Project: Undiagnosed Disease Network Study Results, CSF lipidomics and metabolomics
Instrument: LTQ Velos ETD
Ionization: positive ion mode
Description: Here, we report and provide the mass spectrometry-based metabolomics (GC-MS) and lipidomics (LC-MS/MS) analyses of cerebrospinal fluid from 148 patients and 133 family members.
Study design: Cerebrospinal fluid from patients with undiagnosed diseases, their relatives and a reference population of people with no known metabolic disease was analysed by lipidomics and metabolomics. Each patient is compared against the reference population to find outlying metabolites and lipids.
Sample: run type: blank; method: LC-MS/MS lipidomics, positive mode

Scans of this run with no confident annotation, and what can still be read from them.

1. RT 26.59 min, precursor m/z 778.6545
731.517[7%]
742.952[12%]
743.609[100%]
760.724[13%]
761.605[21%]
Best ion formula, uncertain: C47H88NO7+. A better scan would help confirm this.

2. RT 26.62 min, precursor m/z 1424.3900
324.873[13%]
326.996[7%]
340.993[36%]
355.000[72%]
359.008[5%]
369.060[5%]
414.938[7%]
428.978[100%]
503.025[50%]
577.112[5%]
Likely siloxane background ion. A better scan would help confirm this. (p = 0.93)

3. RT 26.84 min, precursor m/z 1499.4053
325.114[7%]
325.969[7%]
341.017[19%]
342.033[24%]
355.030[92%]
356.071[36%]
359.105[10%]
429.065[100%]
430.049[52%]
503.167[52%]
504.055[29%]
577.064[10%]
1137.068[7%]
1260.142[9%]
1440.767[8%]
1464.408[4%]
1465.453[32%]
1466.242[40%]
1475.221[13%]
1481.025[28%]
Likely siloxane background ion. A better scan would help confirm this. (p = 0.93)

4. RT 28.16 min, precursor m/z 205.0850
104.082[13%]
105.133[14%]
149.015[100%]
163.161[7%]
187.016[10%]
Best ion formula, uncertain: C12H13O3+. A better scan would help confirm this. Much of the strong signal is not assigned to this ion.

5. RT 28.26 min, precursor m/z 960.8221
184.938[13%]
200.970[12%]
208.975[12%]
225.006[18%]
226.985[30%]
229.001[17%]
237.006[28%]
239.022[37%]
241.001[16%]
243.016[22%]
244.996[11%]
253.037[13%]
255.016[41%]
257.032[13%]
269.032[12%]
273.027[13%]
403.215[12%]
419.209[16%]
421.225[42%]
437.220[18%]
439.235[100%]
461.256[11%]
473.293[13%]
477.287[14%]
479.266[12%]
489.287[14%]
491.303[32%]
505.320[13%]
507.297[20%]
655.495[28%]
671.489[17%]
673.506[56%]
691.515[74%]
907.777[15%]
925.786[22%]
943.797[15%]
Neutral losses: NH3 to 943.797, H2O + NH3 to 925.786. Formula: undetermined. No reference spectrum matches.

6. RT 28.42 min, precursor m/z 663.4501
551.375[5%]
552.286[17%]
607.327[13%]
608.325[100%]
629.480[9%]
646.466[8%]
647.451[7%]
Composition C42H64O4P+; not identified further. A better scan would help confirm this. Much of the strong signal is not assigned to this ion.

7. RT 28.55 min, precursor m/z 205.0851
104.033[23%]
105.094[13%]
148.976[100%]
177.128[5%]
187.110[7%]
Best ion formula, uncertain: C12H13O3+. A better scan would help confirm this. Much of the strong signal is not assigned to this ion.

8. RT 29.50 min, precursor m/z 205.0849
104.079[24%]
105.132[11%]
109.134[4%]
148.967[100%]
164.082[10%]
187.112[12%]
Best ion formula, uncertain: C12H13O3+. A better scan would help confirm this. Much of the strong signal is not assigned to this ion.

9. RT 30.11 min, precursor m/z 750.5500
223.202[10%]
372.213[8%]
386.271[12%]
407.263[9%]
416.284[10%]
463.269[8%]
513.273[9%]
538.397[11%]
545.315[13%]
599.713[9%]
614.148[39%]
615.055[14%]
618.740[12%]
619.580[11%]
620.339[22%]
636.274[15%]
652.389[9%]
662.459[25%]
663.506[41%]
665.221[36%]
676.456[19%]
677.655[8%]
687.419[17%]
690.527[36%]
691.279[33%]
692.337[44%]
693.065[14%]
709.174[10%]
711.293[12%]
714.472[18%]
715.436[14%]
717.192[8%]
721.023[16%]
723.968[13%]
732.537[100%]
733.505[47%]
Neutral losses: H2O to 732.537, C2H4O2 to 690.527. Formula: undetermined. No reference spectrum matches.

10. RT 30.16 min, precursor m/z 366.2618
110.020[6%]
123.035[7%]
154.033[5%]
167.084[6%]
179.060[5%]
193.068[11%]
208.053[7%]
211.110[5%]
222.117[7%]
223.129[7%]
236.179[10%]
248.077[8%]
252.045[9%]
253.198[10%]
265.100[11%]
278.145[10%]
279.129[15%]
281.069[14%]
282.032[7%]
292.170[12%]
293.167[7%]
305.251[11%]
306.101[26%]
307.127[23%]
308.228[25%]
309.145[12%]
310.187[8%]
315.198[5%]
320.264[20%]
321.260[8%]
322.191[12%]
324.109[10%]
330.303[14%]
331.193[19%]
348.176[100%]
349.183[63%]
Best ion formula, uncertain: C21H36NO4+. A better scan would help confirm this. Much of the strong signal is not assigned to this ion.

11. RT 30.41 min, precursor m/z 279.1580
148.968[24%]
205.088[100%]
Best ion formula, uncertain: C16H23O4+. (p = 0.51).
Peaks:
- 205.088 C12H13O3+ (C4H10O lost)

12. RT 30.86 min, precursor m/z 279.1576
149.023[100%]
Best ion formula, uncertain: C16H23O4+. (p = 0.62).
Peaks:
- 149.023 C8H5O3+ (C8H18O lost)
Chance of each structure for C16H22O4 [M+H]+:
- Dibutyl phthalate, CCCCOC(=O)c1ccccc1C(=O)OCCCC (0.30)
- something else (0.70)

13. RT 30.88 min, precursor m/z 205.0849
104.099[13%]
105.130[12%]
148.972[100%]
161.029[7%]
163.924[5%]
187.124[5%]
Best ion formula, uncertain: C12H13O3+. A better scan would help confirm this. Much of the strong signal is not assigned to this ion.

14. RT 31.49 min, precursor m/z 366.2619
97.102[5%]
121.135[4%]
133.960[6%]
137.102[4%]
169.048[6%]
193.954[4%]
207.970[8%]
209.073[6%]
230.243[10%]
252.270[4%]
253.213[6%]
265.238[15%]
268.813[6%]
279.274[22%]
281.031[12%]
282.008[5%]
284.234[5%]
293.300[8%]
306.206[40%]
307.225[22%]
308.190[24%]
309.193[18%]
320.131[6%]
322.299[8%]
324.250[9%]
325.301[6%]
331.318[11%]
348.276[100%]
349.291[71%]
Best ion formula, uncertain: C21H36NO4+. A better scan would help confirm this. Much of the strong signal is not assigned to this ion.

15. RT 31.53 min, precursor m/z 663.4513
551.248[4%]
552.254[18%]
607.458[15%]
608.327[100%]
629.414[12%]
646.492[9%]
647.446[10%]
Composition C42H64O4P+; not identified further. A better scan would help confirm this. Much of the strong signal is not assigned to this ion.
